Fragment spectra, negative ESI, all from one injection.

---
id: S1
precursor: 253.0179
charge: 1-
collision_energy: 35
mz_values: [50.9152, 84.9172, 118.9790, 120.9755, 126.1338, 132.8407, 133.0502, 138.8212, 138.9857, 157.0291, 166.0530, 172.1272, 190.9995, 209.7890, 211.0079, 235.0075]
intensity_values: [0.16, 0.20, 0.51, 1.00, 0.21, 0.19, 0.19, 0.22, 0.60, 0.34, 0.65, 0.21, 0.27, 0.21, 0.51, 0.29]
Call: Precursor loses H2O to 235.0075, C2H2O to 211.0079, C5H8O4 to 120.9755. Eluted at 301 s.

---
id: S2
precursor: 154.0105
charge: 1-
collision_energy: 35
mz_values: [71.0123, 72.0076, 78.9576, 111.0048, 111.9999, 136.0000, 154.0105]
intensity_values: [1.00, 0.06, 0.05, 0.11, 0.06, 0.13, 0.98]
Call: Precursor loses H2O to 136.0000, HNCO to 111.0048. Eluted at 456 s.

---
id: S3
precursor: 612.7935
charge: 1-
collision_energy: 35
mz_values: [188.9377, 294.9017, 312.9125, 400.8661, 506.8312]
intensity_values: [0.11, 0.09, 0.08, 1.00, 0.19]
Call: Likely inorganic or metal-containing ion. (p = 0.80). Eluted at 1394 s.

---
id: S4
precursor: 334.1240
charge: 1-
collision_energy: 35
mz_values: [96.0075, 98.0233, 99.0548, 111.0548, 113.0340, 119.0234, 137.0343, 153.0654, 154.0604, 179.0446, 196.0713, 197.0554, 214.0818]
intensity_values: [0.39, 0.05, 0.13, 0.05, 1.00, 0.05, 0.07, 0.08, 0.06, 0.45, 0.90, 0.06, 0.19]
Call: Unknown. Eluted at 456 s.

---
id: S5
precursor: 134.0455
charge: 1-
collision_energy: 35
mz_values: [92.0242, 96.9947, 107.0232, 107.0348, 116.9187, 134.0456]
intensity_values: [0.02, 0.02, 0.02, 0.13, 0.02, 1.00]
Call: Precursor loses HCN to 107.0348. By mass alone: 107.0348 C3H7O4-. Candidate ion formulas, none certain: C4H8NO4-, score 0.56. The first would be C4H9NO4 as [M-H]-. Eluted at 228 s.

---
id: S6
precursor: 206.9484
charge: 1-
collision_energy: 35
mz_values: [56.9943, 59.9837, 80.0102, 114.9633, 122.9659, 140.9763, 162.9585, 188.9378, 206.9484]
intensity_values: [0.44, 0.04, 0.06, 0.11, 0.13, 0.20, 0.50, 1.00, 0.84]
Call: Likely inorganic or metal-containing ion. (p = 0.80). Eluted at 1676 s.

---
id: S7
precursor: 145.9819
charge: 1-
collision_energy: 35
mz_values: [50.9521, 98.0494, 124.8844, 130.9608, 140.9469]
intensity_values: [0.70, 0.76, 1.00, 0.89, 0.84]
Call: Likely inorganic or metal-containing ion. (p = 0.65). Eluted at 1418 s.

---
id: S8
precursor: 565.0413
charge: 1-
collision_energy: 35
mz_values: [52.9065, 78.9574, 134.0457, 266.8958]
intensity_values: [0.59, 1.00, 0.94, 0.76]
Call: Likely inorganic or metal-containing ion. (p = 0.65). Eluted at 404 s.

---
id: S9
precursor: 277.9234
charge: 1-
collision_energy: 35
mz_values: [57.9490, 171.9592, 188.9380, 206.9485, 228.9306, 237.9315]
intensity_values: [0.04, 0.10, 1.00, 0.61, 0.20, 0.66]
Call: Likely inorganic or metal-containing ion. (p = 0.80). Eluted at 1581 s.

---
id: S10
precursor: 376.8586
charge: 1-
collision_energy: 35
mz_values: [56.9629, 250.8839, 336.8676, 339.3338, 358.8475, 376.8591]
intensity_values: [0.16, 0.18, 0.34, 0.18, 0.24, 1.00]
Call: Likely inorganic or metal-containing ion. (p = 0.65). Eluted at 960 s.

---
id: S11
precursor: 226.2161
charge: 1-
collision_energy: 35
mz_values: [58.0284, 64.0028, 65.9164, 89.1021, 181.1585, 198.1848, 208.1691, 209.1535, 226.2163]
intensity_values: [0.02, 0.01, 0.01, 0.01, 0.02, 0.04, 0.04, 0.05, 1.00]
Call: Precursor loses C2H4 to 198.1848, C2H7N to 181.1585. Eluted at 112 s.

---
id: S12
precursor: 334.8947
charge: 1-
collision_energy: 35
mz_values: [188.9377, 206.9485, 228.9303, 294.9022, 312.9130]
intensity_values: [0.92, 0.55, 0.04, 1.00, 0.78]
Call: Likely inorganic or metal-containing ion. (p = 0.80). Eluted at 1673 s.

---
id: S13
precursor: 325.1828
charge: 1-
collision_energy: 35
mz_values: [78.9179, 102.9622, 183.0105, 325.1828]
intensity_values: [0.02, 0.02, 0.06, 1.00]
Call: Ion formula probably C18H29O3S-. Eluted at 1089 s.

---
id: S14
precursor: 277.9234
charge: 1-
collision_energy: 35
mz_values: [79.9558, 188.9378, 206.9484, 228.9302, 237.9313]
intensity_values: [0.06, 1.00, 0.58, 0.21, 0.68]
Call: Likely inorganic or metal-containing ion. (p = 0.80). Eluted at 1642 s.

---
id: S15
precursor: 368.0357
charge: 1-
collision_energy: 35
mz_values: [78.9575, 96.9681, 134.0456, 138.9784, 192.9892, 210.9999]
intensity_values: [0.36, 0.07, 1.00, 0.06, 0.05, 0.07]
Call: [M+Na-2H]- of C10H14N5O7P, probably adenosine 5'-monophosphate, Nc1ncnc2c1ncn2C1OC(COP(=O)(O)O)C(O)C1O. Another ion of the same compound would help confirm this. (p = 0.80). Eluted at 404 s.

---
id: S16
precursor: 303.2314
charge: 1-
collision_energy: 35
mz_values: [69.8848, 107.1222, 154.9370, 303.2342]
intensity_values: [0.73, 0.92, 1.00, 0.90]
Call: Ion formula probably C20H31O2-. Some main peaks are unassigned, so the spectrum may be mixed. Eluted at 144 s.

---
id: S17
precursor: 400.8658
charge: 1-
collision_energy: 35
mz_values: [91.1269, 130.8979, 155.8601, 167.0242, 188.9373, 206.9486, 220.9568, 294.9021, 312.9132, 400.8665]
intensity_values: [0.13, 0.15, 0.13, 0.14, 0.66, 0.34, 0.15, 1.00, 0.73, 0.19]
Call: Likely inorganic or metal-containing ion. (p = 0.80). Eluted at 91 s.

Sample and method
Organism: Mus musculus
Instrument: Thermo Q Exactive Orbitrap
Material: placenta
Genotype: Akita (diabetic dam)
Method: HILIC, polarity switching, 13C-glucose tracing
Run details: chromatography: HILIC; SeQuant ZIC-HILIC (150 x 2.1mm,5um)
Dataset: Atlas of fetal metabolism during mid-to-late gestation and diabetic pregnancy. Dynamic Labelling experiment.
